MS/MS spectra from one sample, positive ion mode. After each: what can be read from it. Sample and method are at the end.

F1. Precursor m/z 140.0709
77.935 = 1
86.079 = 1
96.045 = 46 (C5H6NO+ (C2H4O lost))
107.869 = 1
140.071 = 100 (C7H10NO2+ (precursor))
ID: Ion C7H10NO2+, likely [M+H]+ of C7H9NO2; structure open. Retention time: 452 s.

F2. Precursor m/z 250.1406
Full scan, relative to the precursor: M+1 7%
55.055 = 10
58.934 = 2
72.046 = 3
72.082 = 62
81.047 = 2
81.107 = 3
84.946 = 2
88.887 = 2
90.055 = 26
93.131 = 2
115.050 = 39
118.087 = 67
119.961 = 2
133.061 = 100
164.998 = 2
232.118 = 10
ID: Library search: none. Ranked ion formulas (unconfirmed): C9H20N3O5+, score 0.16. Small ions: 118.087 C5H12NO2+, 115.050 C4H7N2O2+, 90.055 C3H8NO2+, 72.082 C4H10N+. Retention time: 553 s.

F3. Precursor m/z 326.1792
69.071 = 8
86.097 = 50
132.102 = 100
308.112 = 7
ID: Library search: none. Ranked ion formulas (unconfirmed): C17H28NO3S+, score 0.68. The first would be C17H27NO3S as [M+H]+. Assuming C17H28NO3S+: fragments: 132.102 C6H14NO2+, 86.097 C5H12N+, 69.071 C5H9+. The spectrum may be mixed. Retention time: 484 s.

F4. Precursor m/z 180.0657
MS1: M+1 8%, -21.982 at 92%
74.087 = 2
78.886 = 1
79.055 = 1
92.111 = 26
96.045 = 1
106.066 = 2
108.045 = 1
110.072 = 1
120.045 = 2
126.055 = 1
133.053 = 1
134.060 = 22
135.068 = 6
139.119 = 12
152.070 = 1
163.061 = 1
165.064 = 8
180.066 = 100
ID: Ion C9H10NO3+, likely [M+H]+ of C9H9NO3; structure open. Retention time: 480 s.

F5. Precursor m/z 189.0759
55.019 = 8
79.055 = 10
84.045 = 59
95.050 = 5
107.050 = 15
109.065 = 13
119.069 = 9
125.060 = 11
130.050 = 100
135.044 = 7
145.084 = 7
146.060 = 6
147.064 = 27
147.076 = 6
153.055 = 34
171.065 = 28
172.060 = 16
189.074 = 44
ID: Tentative composition C8H13O5+. Much of the strong signal is not assigned to this ion. The spectrum may be mixed. Retention time: 494 s.

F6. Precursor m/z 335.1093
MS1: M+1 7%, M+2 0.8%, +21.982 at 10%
55.055 = 5 (C4H7+)
57.034 = 28 (C3H5O+)
71.050 = 19 (C4H7O+)
83.050 = 5 (C5H7O+)
98.985 = 96 (H4O4P+)
101.060 = 22 (C5H9O2+)
119.071 = 12 (C5H11O3+)
155.011 = 3
199.037 = 4 (C5H12O6P+)
217.047 = 100 (C5H14O7P+)
317.134 = 6
335.109 = 24 (C10H24O10P+ (precursor))
ID: Tentatively O=P(O)(OCC(CO)(CO)CO)OCC(CO)(CO)CO (C10H23O10P, [M+H]+). Retention time: 522 s.
Structure candidates for C10H23O10P [M+H]+, most likely first: O=P(O)(OCC(CO)(CO)CO)OCC(CO)(CO)CO 61%; none of these 39%

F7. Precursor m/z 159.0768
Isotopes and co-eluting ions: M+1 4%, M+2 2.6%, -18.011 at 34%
68.050 = 7 (C4H6N+ (C2H5NO3 lost))
72.082 = 5 (C4H10N+ (C2HNO3 lost))
81.045 = 22 (C4H5N2+ (C2H6O3 lost))
82.053 = 21
83.061 = 7 (C4H7N2+ (C2H4O3 lost))
88.040 = 4 (C3H6NO2+ (C3H5NO lost))
95.061 = 28 (C5H7N2+ (CH2O2 + H2O lost))
111.056 = 56 (C5H7N2O+ (CH4O2 lost))
113.060 = 5
123.056 = 48 (C6H7N2O+ (2 H2O lost))
141.066 = 100 (C6H9N2O2+ (H2O lost))
159.078 = 13 (C6H11N2O3+ (precursor))
ID: Likely 1-(1H-imidazol-4-yl)propane-1,2,3-triol, OCC(O)C(O)c1c[nH]cn1 (C6H10N2O3, [M+H]+). Class: Azoles. Retention time: 519 s.
Structure candidates for C6H10N2O3 [M+H]+, most likely first: 1-(1H-imidazol-4-yl)propane-1,2,3-triol, OCC(O)C(O)c1c[nH]cn1 73%; none of these 27%

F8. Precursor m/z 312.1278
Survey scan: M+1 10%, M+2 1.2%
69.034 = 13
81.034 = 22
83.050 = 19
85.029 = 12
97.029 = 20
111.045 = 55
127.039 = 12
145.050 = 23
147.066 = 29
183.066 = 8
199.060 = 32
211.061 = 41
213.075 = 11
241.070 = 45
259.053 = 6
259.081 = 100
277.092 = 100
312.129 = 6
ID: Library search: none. No formula scored well. Losses from the precursor: H2O + NH3 to 277.092. Small ions: 127.039 C6H7O3+, 111.045 C6H7O2+, 97.029 C5H5O2+, 85.029 C4H5O2+, 83.050 C5H7O+, 81.034 C5H5O+, 69.034 C4H5O+. Retention time: 531 s.

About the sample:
Organism: Homo sapiens
Instrument: Thermo Q Exactive HF hybrid Orbitrap
Preparation in this study: Stool polar metabolite extraction at 10 mg/mL; HILIC (SeQuant ZIC-pHILIC) LC-MS/MS on Thermo Q Exactive HF with data-dependent acquisition.
Run details: clinical group: peanut allergic; time: infancy; material: feces; chromatography: HILIC; SeQuant ZIC-pHILIC (150 x 2.1 mm,5um); allergic infant: Allergic infant
Dataset: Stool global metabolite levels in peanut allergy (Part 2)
